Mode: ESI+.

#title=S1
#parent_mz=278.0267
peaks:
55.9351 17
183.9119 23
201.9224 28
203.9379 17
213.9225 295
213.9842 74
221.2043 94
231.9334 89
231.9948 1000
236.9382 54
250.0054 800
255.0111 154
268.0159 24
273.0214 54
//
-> Likely metal adduct ion. Estimated probability 0.59. It comes off at 16.1 min.

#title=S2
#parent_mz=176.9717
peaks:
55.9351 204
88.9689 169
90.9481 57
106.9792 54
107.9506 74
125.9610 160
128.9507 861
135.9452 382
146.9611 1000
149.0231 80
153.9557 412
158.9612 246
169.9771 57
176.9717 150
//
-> Likely inorganic or metal-containing ion. Estimated probability 0.80. It comes off at 16.0 min.

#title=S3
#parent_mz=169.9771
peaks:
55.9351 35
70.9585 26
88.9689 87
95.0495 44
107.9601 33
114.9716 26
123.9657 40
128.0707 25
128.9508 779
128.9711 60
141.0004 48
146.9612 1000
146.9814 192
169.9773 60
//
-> Likely inorganic or metal-containing ion. Estimated probability 0.80. It comes off at 16.1 min.

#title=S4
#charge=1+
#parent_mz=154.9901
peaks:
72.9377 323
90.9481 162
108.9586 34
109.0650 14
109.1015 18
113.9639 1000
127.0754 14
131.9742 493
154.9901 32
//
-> Likely inorganic or metal-containing ion. Estimated probability 0.80. It comes off at 16.0 min.

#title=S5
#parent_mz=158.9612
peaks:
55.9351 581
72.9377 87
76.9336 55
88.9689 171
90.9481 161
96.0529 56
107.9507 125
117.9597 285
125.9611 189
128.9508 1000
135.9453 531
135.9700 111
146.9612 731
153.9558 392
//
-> Likely inorganic or metal-containing ion. Estimated probability 0.80. It comes off at 16.0 min.

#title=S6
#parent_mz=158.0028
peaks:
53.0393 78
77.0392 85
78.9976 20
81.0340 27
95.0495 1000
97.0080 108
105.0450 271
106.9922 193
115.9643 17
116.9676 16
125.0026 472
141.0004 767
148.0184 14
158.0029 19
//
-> Fragments with one fitting formula: 77.0392 C6H5+. No confident formula. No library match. It comes off at 16.0 min.

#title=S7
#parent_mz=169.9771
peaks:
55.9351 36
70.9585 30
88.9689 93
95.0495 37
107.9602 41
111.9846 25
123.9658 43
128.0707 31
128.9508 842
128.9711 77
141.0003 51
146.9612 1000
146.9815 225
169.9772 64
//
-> Likely inorganic or metal-containing ion. Estimated probability 0.80. It comes off at 16.0 min.

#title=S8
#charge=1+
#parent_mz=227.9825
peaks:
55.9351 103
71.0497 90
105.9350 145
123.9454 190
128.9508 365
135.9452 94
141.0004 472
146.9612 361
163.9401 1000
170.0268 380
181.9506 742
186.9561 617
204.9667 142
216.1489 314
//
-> Likely inorganic or metal-containing ion. Estimated probability 0.80. It comes off at 16.0 min.

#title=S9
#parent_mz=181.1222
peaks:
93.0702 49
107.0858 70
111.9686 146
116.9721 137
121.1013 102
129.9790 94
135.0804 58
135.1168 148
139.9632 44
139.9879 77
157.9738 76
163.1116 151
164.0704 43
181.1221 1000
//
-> Likely Dihydroactinidiolide, CC1(C)CCCC2(C)OC(=O)C=C12 or a close isomer (C11H16O2, [M+H]+). Estimated probability 0.74. It comes off at 16.1 min.
Peak formulas, by exact mass: m/z 93.0702 C7H9+ loss of C4H8O2; m/z 107.0858 C8H11+ loss of C3H6O2; m/z 121.1013 C9H13+ loss of C2H4O2; m/z 135.0804 C9H11O+ loss of C2H6O; m/z 135.1168 C10H15+ loss of CH2O2; m/z 163.1116 C11H15O+ loss of H2O; m/z 181.1221 C11H17O2+ (precursor)
Ranked candidates for C11H16O2 [M+H]+: Dihydroactinidiolide, CC1(C)CCCC2(C)OC(=O)C=C12 (0.42); not listed (0.58)

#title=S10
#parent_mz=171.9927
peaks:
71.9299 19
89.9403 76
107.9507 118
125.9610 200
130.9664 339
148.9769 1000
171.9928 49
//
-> Likely inorganic or metal-containing ion. Estimated probability 0.80. It comes off at 16.1 min.

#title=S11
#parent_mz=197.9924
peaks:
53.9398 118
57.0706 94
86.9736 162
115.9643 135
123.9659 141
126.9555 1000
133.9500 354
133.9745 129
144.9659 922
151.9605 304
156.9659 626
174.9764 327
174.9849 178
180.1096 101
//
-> Likely inorganic or metal-containing ion. Estimated probability 0.80. It comes off at 16.0 min.

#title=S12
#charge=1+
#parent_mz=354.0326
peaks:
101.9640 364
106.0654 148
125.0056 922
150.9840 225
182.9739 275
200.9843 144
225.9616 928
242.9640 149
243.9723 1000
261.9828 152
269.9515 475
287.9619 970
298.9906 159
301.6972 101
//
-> Likely inorganic or metal-containing ion. Estimated probability 0.80. It comes off at 16.1 min.

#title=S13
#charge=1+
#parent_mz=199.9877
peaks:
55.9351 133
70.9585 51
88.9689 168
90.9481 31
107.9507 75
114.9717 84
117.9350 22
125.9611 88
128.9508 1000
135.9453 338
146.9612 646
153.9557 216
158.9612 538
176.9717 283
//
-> Likely inorganic or metal-containing ion. Estimated probability 0.80. It comes off at 16.1 min.

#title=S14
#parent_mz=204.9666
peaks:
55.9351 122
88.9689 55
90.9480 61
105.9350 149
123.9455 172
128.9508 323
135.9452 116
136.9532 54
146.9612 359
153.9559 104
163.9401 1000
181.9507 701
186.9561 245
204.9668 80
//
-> Likely inorganic or metal-containing ion. Estimated probability 0.80. It comes off at 16.0 min.

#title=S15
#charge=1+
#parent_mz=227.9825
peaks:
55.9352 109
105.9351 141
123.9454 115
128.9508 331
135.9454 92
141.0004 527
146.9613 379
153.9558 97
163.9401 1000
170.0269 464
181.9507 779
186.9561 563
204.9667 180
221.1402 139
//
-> Likely inorganic or metal-containing ion. Estimated probability 0.80. It comes off at 16.1 min.

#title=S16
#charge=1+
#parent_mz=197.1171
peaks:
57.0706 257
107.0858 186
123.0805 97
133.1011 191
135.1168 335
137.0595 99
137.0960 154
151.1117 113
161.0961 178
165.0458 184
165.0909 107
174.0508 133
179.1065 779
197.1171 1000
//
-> Likely Loliolide, CC1(C)CC(O)CC2(C)OC(=O)C=C12 or a close isomer (C11H16O3, [M+H]+). Likely class: Benzofurans. Estimated probability 0.77. It comes off at 16.1 min.
Peak formulas, by exact mass: m/z 57.0706 C4H9+; m/z 107.0858 C8H11+ loss of C3H6O3; m/z 123.0805 C8H11O+ loss of C3H6O2; m/z 133.1011 C10H13+ loss of CH2O2 + H2O; m/z 135.1168 C10H15+ loss of CH2O3; m/z 137.0595 C8H9O2+ loss of C3H8O; m/z 137.0960 C9H13O+ loss of C2H4O2; m/z 151.1117 C10H15O+ loss of CH2O2; m/z 161.0961 C11H13O+ loss of 2 H2O; m/z 165.0909 C10H13O2+ loss of CH4O; m/z 179.1065 C11H15O2+ loss of H2O; m/z 197.1171 C11H17O3+ (precursor)
Ranked candidates for C11H16O3 [M+H]+: Loliolide, CC1(C)CC(O)CC2(C)OC(=O)C=C12 (0.41); not listed (0.59)

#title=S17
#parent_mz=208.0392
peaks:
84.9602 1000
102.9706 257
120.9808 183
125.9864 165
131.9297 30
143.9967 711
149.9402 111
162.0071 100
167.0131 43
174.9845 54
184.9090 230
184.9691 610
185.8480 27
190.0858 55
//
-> Likely calcium adduct ion: CaC7H10N3O2+. Estimated probability 0.66. It comes off at 16.1 min.

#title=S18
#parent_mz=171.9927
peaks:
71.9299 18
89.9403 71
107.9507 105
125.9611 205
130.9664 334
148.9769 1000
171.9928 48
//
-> Likely inorganic or metal-containing ion. Estimated probability 0.80. It comes off at 16.0 min.

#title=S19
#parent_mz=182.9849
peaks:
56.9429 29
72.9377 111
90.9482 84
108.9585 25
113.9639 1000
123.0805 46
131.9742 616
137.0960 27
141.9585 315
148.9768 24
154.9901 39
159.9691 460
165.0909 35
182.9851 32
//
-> Likely inorganic or metal-containing ion. Estimated probability 0.80. It comes off at 16.1 min.

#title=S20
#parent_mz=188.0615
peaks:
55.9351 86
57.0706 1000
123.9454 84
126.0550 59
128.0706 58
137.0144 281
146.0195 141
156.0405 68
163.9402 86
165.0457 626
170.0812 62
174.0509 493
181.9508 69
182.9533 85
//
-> Fragments with one fitting formula: 128.0706 C6H10NO2+, 126.0550 C6H8NO2+. No confident formula. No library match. It comes off at 16.0 min.

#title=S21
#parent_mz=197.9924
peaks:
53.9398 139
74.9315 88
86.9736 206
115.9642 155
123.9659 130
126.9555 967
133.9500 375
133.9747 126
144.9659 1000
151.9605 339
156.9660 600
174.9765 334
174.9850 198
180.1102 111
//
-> Likely inorganic or metal-containing ion. Estimated probability 0.80. It comes off at 16.1 min.

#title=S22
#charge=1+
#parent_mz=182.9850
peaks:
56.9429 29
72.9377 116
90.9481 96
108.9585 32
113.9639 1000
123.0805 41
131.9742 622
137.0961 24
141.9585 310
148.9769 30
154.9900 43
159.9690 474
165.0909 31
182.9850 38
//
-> Likely inorganic or metal-containing ion. Estimated probability 0.80. It comes off at 16.0 min.

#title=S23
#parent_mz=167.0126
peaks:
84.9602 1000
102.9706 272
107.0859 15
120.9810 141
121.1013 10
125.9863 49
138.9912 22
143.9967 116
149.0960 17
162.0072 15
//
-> Likely inorganic or metal-containing ion. Estimated probability 0.80. It comes off at 16.1 min.

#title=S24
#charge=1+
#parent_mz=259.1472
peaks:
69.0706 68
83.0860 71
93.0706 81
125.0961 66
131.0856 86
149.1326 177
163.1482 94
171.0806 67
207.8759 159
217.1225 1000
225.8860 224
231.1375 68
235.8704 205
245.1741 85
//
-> Fragments with one fitting formula: 163.1482 C12H19+, 149.1326 C11H17+, 131.0856 C10H11+, 125.0961 C8H13O+, 83.0860 C6H11+. No confident formula. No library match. It comes off at 16.1 min.

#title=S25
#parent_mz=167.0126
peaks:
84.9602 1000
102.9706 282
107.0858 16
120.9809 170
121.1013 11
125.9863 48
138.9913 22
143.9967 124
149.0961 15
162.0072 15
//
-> Likely inorganic or metal-containing ion. Estimated probability 0.80. It comes off at 16.0 min.

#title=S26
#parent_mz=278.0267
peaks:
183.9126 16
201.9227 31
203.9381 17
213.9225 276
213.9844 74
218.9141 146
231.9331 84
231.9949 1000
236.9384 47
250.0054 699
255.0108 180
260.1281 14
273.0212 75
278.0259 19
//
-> Likely metal adduct ion. Estimated probability 0.59. It comes off at 16.0 min.

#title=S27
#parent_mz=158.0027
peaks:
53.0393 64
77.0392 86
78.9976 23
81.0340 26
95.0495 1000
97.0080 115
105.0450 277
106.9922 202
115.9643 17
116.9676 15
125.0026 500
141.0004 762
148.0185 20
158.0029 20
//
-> Fragments with one fitting formula: 77.0392 C6H5+. No confident formula. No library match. It comes off at 16.1 min.

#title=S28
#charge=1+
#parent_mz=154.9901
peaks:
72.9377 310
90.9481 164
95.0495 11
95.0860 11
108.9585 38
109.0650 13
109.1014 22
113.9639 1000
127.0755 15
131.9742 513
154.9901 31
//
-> Likely inorganic or metal-containing ion. Estimated probability 0.80. It comes off at 16.1 min.

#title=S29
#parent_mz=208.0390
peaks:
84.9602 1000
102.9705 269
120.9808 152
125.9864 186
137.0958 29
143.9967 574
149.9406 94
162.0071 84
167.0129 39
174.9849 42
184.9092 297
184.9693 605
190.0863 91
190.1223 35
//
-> Likely inorganic or metal-containing ion. Estimated probability 0.80. It comes off at 16.0 min.

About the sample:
Species named by the depositors: Synechococcus and Environmental
Mass spectrometer: Q-Exactive HF
Preparation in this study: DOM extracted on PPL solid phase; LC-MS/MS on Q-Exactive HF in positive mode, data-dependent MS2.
Study design: An interlaboratory comparison of dissolved organic matter (DOM) samples analysed by LC-MS/MS in one lab. Samples include environmental and Synechococcus-derived DOM extracts, with dilution or mixing series, plus blanks and a QC mix.
Sample: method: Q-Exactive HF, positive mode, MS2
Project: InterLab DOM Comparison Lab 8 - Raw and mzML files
